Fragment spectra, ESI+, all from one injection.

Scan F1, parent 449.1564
MAJOR, above 50% of base peak: 130.0500 [C5H8NO3+], 147.0764 [C5H11N2O3+]
MODERATE, 10-50%: 84.0449 [C4H6NO+], 151.0389 [C8H7O3+], 303.0862 [C16H15O6+]
MINOR, below 10%: 85.0297, 123.0442 [C7H7O2+], 131.0548, 139.0403, 147.0459, 148.0807, 163.0412, 165.0564, 181.0518, 193.0526, 285.0788, 304.0893, 349.1889
Which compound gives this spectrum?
Likely formula C21H24N2O9 ([M+H]+, ion C21H25N2O9+). (p = 0.88). Retention time: 1.3 min.
Candidates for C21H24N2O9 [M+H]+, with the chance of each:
- 15% NC(=O)CCC(NCc1c(O)cc(O)c2c1OC(c1ccc(O)c(O)c1)C(O)C2)C(=O)O (in silico)
- 85% none of these

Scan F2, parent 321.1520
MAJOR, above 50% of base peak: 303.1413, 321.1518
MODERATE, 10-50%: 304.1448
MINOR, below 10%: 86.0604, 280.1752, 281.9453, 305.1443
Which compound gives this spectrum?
Mass differences fit H2O to 303.1413. Formula candidates: C18H25O3S+ (51% of fragment height). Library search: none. Retention time: 1.2 min.

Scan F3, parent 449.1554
MAJOR, above 50% of base peak: 147.0765 [C5H11N2O3+], 303.0860 [C16H15O6+]
MODERATE, 10-50%: 123.0443 [C7H7O2+], 130.0500 [C5H8NO3+], 151.0390 [C8H7O3+], 304.0897
MINOR, below 10%: 84.0457, 127.0413, 139.0407, 145.0514, 147.0453, 148.0815, 165.0568, 181.0516, 188.0577, 188.0732, 193.0504 [C10H9O4+], 303.0536
Identity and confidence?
Likely formula C21H24N2O9 ([M+H]+, ion C21H25N2O9+). (p = 0.87). Retention time: 1.2 min.
Candidates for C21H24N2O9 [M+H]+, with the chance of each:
- 15% NC(=O)CCC(NCc1c(O)cc(O)c2c1OC(c1ccc(O)c(O)c1)C(O)C2)C(=O)O (in silico)
- 85% none of these

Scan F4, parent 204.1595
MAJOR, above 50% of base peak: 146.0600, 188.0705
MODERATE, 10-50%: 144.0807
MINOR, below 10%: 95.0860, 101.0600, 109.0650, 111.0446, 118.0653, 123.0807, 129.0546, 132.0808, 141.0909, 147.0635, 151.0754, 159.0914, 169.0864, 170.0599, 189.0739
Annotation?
Ion formula probably C10H22NO3+. A better scan would help confirm this. Much of the strong signal is not assigned to this ion. Retention time: 1.2 min.

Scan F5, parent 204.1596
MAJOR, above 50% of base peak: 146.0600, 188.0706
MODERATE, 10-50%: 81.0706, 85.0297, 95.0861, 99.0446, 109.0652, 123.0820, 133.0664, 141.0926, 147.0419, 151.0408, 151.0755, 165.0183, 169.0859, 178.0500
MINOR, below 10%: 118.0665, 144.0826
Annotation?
Ion formula probably C10H22NO3+. A better scan would help confirm this. Much of the strong signal is not assigned to this ion. Retention time: 1.3 min.

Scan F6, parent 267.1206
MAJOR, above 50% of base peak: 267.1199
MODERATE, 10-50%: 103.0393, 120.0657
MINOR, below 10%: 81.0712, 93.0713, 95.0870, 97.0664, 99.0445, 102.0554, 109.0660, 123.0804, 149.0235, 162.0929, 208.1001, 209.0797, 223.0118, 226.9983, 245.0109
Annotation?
Low-mass fragments fit 123.0804 C8H11O+, 120.0657 C4H10NO3+, 103.0393 C4H7O3+, 102.0554 C4H8NO2+, 99.0445 C5H7O2+. Formula: undetermined. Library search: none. Retention time: 1.2 min.

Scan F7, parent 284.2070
MAJOR, above 50% of base peak: 89.0603 [C4H9O2+], 133.0860 [C6H13O3+], 239.1487 [C10H23O6+ (loss of C2H7N)]
MODERATE, 10-50%: 103.0394 [C4H7O3+], 240.1520
MINOR, below 10%: 85.0659, 86.0978, 87.0452, 99.0453, 109.0662, 114.0929, 116.0721, 134.0903, 151.0984, 177.1126, 221.1033, 239.1259, 267.1613
What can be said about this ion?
Likely formula C12H26O6 ([M+NH4]+, ion C12H30NO6+). A better scan would help confirm this. (p = 0.71). Retention time: 1.2 min.

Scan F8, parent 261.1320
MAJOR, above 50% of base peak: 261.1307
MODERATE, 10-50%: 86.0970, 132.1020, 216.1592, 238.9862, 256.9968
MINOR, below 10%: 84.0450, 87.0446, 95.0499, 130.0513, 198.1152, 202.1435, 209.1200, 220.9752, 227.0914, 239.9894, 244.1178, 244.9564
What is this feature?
Low-mass fragments fit 132.1020 C6H14NO2+, 95.0499 C6H7O+, 87.0446 C4H7O2+, 86.0970 C5H12N+, 84.0450 C4H6NO+. Formula: undetermined. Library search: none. Retention time: 1.3 min.

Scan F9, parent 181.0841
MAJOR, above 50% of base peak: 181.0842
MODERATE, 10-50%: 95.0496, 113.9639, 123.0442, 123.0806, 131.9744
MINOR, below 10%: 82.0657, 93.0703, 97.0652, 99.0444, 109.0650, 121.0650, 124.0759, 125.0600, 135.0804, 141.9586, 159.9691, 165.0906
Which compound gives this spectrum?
Ion formula probably C8H14NaO3+. The call may need more than this one scan. Retention time: 1.1 min.

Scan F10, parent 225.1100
MAJOR, above 50% of base peak: 225.1096 [precursor]
MODERATE, 10-50%: 109.0651 [C7H9O+], 207.1031
MINOR, below 10%: 93.0704 [C7H9+], 95.0497 [C6H7O+], 99.0443 [C5H7O2+], 100.1124, 107.0859 [C8H11+], 111.0807 [C7H11O+], 114.0916, 123.0807 [C8H11O+], 135.0805 [C9H11O+ (loss of CH7NaO3)], 144.1018, 149.0962 [C10H13O+ (loss of H5NaO3)], 151.0753 [C9H11O2+ (loss of CH7NaO2)], 165.0911 [C10H13O2+ (loss of H5NaO2)], 181.0859, 207.1379
Identity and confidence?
Ion formula probably C10H18NaO4+. A better scan would help confirm this. (p = 0.83). Retention time: 1.3 min.

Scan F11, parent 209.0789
MAJOR, above 50% of base peak: 149.0597 [C9H9O2+ (loss of H5NaO2)], 209.0784 [precursor]
MODERATE, 10-50%: 93.0704 [C7H9+], 95.0496 [C6H7O+], 99.0445 [C5H7O2+], 105.0337 [C7H5O+], 107.0859 [C8H11+], 109.0651 [C7H9O+], 121.0650 [C8H9O+ (loss of CH5NaO3)], 123.0805 [C8H11O+ (loss of CH3NaO3)], 135.0807 [C9H11O+ (loss of H3NaO3)], 136.0755, 149.0956, 151.0754 [C9H11O2+ (loss of H3NaO2)], 164.0701, 165.0181, 165.0909, 192.1050
Which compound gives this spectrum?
Likely formula C9H14O4 ([M+Na]+, ion C9H14NaO4+). A better scan would help confirm this. (p = 0.70). Retention time: 1.3 min.

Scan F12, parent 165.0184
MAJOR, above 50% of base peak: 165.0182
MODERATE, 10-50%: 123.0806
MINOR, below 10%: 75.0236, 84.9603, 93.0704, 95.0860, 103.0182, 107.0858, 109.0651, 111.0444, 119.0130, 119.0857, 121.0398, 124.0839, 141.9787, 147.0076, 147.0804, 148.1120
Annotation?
Ion formula probably C8H5O4+. May be an in-source fragment. Retention time: 1.3 min.

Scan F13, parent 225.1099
MAJOR, above 50% of base peak: 114.0916, 225.1097 [precursor]
MODERATE, 10-50%: 111.0808 [C7H11O+], 123.0807 [C8H11O+], 207.0996 [C10H16NaO3+ (loss of H2O)]
MINOR, below 10%: 93.0703 [C7H9+], 95.0497 [C6H7O+], 99.0446 [C5H7O2+], 109.0651 [C7H9O+], 109.1015 [C8H13+], 113.0601 [C6H9O2+], 139.1117 [C9H15O+ (loss of CH3NaO3)], 149.0962 [C10H13O+ (loss of H5NaO3)], 151.0753 [C9H11O2+ (loss of CH7NaO2)], 151.1116 [C10H15O+ (loss of H3NaO3)], 167.0701, 181.0857, 209.1532
Which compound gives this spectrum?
Ion formula probably C10H18NaO4+. (p = 0.85). Retention time: 1.2 min.
Candidates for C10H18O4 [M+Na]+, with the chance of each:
- 12% Sebacic acid, O=C(O)CCCCCCCCC(=O)O
- 88% none of these

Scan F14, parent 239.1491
MAJOR, above 50% of base peak: 89.0602 [C4H9O2+]
MODERATE, 10-50%: 95.0496 [C6H7O+], 99.0445 [C5H7O2+], 123.0804 [C8H11O+], 133.0860 [C6H13O3+], 137.0231, 163.0751, 165.0182, 179.0697, 195.1252, 221.0833
MINOR, below 10%: 109.0651 [C7H9O+], 111.0808 [C7H11O+], 135.0804 [C9H11O+], 151.0753 [C9H11O2+ (loss of CH12O4)], 175.0760, 193.0853, 223.0949
Best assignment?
[M+H]+ of C10H22O6; a weak lead is pentaethylene glycol, OCCOCCOCCOCCOCCO or something close to it. (p = 0.58). Retention time: 1.2 min.
Candidates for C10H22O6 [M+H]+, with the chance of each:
- 43% pentaethylene glycol, OCCOCCOCCOCCOCCO
- 57% none of these

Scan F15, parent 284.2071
MAJOR, above 50% of base peak: 89.0602 [C4H9O2+], 133.0860 [C6H13O3+], 239.1489 [C10H23O6+ (loss of C2H7N)]
MODERATE, 10-50%: 86.0970, 87.0447 [C4H7O2+], 103.0393 [C4H7O3+], 131.0706 [C6H11O3+], 177.1123, 219.1224, 238.9863, 240.1520
MINOR, below 10%: 99.0455, 109.0662, 123.0820, 151.0985, 221.1043, 244.9598, 257.0010
Best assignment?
Ion formula probably C12H30NO6+. (p = 0.63). Retention time: 1.3 min.
Candidates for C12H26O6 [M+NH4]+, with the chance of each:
- 18% 3,6,9,12,15-Pentaoxaheptadecan-1-ol, CCOCCOCCOCCOCCOCCO
- 3% CCOC(COCCOCCOCCO)OCC (in silico)
- 79% none of these

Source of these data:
Listed for the study as a whole: Homo sapiens, environmental samples
Instrument: Orbitrap (Q-Exactive)
Study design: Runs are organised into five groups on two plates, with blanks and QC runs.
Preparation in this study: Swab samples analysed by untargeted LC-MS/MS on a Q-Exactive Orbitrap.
Material: swab
